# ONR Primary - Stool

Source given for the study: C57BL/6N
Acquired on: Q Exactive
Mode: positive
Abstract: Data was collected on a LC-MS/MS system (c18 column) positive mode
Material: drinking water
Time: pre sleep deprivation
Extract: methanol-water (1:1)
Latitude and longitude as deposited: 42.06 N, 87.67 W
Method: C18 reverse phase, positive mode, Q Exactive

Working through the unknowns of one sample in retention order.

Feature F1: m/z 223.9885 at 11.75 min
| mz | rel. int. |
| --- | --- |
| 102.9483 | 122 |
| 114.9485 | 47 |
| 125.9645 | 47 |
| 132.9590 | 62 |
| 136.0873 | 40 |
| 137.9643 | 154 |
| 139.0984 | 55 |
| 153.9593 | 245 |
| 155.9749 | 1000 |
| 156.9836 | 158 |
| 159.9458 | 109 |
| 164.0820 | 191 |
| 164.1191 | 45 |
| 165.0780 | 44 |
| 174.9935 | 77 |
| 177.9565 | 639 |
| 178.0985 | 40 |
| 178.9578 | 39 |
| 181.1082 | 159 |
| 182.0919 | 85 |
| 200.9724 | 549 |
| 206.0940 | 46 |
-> Likely inorganic or metal-containing ion. Estimated probability 0.80.

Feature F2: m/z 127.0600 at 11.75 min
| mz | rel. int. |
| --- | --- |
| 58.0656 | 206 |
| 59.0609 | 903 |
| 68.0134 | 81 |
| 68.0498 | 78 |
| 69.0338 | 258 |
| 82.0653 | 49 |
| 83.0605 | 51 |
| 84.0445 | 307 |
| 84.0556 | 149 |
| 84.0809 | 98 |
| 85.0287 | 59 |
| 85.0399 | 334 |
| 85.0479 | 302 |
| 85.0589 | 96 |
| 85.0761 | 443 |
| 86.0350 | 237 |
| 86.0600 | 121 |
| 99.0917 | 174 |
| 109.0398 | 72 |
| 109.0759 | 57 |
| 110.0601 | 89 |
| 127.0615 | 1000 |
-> C4H7N4O+; most likely C4H6N4O as [M+H]+. No structure assigned.

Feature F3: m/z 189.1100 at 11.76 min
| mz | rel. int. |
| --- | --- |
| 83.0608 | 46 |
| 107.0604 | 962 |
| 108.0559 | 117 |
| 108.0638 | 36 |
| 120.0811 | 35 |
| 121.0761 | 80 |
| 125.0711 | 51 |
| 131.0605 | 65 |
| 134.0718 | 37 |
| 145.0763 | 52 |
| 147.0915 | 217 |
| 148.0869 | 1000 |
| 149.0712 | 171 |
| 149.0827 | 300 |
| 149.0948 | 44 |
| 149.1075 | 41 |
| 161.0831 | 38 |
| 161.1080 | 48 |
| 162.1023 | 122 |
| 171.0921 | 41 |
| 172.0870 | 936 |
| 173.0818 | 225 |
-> No annotation.

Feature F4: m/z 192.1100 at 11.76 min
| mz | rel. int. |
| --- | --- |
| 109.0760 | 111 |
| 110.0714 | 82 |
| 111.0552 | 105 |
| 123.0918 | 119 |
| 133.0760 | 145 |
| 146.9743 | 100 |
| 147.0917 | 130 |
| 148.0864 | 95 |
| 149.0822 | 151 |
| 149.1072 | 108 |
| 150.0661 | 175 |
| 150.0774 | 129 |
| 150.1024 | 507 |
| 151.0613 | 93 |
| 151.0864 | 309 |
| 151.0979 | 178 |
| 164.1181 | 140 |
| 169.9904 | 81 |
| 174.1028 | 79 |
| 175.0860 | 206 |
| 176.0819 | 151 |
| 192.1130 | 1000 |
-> Unassigned.

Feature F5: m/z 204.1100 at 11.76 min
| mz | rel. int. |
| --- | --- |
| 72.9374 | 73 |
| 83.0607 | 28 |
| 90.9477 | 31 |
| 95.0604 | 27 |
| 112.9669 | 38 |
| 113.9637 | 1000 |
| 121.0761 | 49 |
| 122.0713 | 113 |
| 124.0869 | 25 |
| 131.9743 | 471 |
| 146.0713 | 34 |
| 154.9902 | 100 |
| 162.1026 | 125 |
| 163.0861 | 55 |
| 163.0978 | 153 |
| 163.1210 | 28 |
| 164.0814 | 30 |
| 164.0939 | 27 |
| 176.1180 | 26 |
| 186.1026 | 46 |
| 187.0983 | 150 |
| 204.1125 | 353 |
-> Unassigned.

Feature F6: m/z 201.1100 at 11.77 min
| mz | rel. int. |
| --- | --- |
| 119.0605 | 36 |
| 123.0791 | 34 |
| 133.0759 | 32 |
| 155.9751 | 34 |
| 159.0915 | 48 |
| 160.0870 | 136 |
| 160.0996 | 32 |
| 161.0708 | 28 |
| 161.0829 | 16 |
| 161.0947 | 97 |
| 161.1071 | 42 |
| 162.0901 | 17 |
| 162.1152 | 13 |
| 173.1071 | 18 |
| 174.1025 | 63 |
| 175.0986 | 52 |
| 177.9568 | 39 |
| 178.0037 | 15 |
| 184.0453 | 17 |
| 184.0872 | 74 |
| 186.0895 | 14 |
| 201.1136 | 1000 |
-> No confident match or formula.

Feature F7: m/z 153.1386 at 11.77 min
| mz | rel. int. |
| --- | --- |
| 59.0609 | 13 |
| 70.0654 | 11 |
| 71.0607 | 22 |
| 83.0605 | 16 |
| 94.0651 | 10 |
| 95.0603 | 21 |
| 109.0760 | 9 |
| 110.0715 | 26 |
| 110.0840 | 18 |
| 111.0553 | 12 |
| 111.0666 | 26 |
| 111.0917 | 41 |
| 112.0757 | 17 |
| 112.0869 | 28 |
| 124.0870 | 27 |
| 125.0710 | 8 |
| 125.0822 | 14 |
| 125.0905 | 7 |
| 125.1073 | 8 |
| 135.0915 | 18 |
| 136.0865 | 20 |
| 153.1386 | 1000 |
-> Ion formula C9H17N2+; adduct and structure open.

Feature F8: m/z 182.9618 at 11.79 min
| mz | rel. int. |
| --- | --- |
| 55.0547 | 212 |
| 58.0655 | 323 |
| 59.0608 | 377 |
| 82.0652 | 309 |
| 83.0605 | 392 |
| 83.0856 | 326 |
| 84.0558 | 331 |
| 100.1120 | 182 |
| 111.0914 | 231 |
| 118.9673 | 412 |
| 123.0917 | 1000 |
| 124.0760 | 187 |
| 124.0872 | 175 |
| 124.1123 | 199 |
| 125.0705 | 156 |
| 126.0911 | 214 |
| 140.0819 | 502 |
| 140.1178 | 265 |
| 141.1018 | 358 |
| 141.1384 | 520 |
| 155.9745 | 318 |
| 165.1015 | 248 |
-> Likely inorganic or metal-containing ion. A better scan would help confirm this. Estimated probability 0.78.

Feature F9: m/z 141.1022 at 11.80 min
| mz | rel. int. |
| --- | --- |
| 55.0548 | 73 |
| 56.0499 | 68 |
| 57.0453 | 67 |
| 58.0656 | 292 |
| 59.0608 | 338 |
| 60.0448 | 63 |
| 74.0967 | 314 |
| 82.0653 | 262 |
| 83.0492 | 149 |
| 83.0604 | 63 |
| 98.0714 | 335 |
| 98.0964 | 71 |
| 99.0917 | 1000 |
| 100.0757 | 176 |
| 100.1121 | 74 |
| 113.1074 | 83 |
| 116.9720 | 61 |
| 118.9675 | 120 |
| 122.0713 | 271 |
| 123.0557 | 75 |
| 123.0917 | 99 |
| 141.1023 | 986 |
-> C7H13N2O+; most likely C7H12N2O as [M+H]+. No structure assigned. Estimated probability 0.89.
Peaks: 55.0548 C4H7+ | 56.0499 C3H6N+ | 57.0453 C2H5N2+ | 58.0656 C3H8N+ | 59.0608 C2H7N2+ | 60.0448 C2H6NO+ | 74.0967 C4H12N+ | 82.0653 C5H8N+ | 83.0492 C5H7O+ | 83.0604 C4H7N2+ | 98.0964 C6H12N+ | 99.0917 C5H11N2+ | 100.0757 C5H10NO+ | 113.1074 C6H13N2+ | 123.0917 C7H11N2+ | 141.1023 C7H13N2O+ (precursor)

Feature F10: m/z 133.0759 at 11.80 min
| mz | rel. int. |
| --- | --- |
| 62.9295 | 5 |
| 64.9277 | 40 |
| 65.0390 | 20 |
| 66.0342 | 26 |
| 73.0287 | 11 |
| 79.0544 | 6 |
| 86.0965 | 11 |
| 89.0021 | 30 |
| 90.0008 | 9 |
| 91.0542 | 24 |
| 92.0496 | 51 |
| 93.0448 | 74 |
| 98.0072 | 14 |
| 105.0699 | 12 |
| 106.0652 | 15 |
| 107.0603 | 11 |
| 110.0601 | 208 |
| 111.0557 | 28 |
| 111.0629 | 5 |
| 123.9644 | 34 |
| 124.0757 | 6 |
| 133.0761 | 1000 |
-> Ion formula C8H9N2+; adduct and structure open. May be an in-source fragment.

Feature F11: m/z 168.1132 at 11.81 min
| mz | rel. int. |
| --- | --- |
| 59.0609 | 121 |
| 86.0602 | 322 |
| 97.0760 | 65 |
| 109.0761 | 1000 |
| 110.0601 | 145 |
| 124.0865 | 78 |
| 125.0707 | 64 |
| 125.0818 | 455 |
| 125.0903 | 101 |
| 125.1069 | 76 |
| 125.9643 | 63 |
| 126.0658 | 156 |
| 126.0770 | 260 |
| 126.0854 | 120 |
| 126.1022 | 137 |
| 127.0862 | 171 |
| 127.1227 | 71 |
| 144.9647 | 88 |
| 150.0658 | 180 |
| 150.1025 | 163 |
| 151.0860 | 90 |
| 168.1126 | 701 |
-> C8H14N3O+; most likely C8H13N3O as [M+H]+. No structure assigned. Estimated probability 0.85.
Peaks: 59.0609 C2H7N2+ | 86.0602 C4H8NO+ | 97.0760 C5H9N2+ | 109.0761 C6H9N2+ | 110.0601 C6H8NO+ | 124.0865 C6H10N3+ | 125.0707 C6H9N2O+ | 125.1069 C7H13N2+ | 126.0658 C5H8N3O+ | 126.1022 C6H12N3+ | 127.0862 C6H11N2O+ | 150.1025 C8H12N3+ | 151.0860 C8H11N2O+ | 168.1126 C8H14N3O+ (precursor)

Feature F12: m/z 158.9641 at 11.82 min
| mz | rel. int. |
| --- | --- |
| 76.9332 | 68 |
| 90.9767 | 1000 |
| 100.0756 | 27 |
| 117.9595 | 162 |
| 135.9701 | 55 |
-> Likely inorganic or metal-containing ion. Estimated probability 0.80.

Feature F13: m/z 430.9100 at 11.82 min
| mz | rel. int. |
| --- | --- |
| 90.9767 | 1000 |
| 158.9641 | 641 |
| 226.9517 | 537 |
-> Likely inorganic or metal-containing ion. Estimated probability 0.80.

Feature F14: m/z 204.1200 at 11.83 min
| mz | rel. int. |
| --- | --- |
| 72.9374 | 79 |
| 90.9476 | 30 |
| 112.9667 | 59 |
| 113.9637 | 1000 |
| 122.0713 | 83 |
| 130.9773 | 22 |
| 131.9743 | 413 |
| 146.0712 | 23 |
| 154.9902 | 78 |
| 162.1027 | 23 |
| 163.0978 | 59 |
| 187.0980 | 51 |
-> Unassigned.

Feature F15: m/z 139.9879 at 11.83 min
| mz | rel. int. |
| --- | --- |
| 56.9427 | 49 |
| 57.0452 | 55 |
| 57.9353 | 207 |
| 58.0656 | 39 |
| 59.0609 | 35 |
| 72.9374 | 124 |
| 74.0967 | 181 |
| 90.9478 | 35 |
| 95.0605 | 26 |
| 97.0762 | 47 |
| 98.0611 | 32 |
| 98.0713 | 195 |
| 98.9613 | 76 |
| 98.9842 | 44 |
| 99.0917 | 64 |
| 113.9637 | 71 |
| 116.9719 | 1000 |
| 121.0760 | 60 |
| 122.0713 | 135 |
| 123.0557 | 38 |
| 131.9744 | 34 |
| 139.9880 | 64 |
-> Probably not a sample metabolite as such: nickel adduct ion, NiC4H6N2+. Estimated probability 0.60.

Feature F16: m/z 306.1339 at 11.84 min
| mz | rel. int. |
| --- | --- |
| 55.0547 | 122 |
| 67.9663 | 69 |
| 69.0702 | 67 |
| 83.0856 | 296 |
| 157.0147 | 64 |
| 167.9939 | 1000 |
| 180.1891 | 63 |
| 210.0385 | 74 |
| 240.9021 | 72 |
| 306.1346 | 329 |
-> Tentative composition C17H24NS2+. Estimated probability 0.51.
Peaks: 55.0547 C4H7+ | 69.0702 C5H9+ | 83.0856 C6H11+ | 157.0147 C7H9S2+ | 167.9939 C7H6NS2+ | 306.1346 C17H24NS2+ (precursor)

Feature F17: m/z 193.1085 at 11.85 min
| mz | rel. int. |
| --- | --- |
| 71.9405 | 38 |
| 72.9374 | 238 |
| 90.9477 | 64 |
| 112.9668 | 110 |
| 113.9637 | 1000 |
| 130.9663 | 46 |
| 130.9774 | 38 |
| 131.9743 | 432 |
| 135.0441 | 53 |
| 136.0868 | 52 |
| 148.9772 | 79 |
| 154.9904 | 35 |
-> Tentative composition C9H13N4O+. Another ion of the same compound would help confirm this. Some main peaks are unassigned, so the spectrum may be mixed.

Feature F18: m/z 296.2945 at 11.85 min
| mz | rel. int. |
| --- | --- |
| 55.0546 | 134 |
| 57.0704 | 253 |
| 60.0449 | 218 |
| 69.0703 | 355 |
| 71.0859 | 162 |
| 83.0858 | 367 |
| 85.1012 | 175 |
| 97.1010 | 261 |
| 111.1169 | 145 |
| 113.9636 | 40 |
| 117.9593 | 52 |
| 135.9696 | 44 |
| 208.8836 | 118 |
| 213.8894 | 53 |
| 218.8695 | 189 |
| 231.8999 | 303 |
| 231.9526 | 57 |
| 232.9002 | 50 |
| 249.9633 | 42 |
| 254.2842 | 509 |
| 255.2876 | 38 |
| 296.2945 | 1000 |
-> Ion formula C19H38NO+; adduct and structure open. A better scan would help confirm this. Estimated probability 0.95.
Peaks: 55.0546 C4H7+ | 57.0704 C4H9+ | 60.0449 C2H6NO+ | 69.0703 C5H9+ | 71.0859 C5H11+ | 83.0858 C6H11+ | 85.1012 C6H13+ | 97.1010 C7H13+ | 111.1169 C8H15+ | 254.2842 C17H36N+ | 296.2945 C19H38NO+ (precursor)

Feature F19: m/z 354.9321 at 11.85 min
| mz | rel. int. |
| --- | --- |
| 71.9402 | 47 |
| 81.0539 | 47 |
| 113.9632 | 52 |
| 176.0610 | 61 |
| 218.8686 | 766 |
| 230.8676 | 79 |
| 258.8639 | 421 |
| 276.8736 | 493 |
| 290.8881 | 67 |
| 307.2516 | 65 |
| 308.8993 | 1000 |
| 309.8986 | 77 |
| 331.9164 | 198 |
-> Likely inorganic or metal-containing ion. Estimated probability 0.80.

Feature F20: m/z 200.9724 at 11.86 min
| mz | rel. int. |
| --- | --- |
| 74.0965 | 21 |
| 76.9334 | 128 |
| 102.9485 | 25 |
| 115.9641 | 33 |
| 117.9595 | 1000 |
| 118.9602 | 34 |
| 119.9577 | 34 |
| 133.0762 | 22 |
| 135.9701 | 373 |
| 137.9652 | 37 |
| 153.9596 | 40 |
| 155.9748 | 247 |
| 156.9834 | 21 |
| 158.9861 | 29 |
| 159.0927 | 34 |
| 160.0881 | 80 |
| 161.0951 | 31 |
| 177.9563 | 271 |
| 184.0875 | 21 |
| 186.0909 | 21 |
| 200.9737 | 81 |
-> Likely inorganic or metal-containing ion. Estimated probability 0.80.

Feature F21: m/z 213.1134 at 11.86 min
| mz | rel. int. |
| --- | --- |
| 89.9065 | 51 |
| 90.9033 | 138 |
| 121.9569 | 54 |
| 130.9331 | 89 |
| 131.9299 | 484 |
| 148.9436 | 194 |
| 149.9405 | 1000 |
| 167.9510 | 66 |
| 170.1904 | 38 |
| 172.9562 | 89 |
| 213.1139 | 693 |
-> Likely inorganic or metal-containing ion. Estimated probability 0.80.

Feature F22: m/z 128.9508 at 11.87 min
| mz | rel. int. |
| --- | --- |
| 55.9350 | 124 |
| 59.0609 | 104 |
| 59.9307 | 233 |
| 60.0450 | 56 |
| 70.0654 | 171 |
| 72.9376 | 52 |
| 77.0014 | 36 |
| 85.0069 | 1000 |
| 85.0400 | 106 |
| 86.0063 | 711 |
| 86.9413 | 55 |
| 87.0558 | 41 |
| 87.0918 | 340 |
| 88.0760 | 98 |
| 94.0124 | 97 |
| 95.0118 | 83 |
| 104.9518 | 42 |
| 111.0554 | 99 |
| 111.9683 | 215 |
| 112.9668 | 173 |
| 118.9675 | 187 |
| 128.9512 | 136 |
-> Likely inorganic or metal-containing ion. A better scan would help confirm this. Estimated probability 0.78.
